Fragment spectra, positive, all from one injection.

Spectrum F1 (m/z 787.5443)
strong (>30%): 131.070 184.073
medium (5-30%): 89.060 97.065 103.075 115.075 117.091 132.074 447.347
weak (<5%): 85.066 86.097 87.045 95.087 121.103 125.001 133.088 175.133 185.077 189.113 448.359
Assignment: By mass alone: 131.070 C6H11O3+, 117.091 C6H13O2+, 115.075 C6H11O2+, 103.075 C5H11O2+, 97.065 C6H9O+, 89.060 C4H9O2+. RT 5.1 min.

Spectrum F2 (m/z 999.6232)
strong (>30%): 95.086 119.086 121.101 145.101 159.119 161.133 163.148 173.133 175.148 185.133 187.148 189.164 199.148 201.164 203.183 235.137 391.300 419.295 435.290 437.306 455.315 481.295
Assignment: By mass alone: 173.133 C13H17+, 163.148 C12H19+, 161.133 C12H17+, 145.101 C11H13+, 121.101 C9H13+, 119.086 C9H11+, 95.086 C7H11+. RT 5.1 min.

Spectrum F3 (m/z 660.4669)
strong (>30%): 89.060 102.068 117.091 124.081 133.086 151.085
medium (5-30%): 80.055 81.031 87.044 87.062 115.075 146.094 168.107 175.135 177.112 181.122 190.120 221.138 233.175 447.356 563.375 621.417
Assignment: By mass alone: 133.086 C6H13O3+, 117.091 C6H13O2+, 115.075 C6H11O2+, 89.060 C4H9O2+, 87.044 C4H7O2+. Often a marker: 133.086 (polyethylene glycol unit), 89.060 (polyethylene glycol unit); isomers are possible. RT 6.9 min.

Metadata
Species: Zea mays with Bacillus subtilis
Acquired on: Q-Exactive
Preparation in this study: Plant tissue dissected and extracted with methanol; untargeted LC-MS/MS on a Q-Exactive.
Extract: methanol
Material: corn plant tissue
Treatment: Bacillus subtilis inoculation
Title: Corn-Bacillus Interaction V
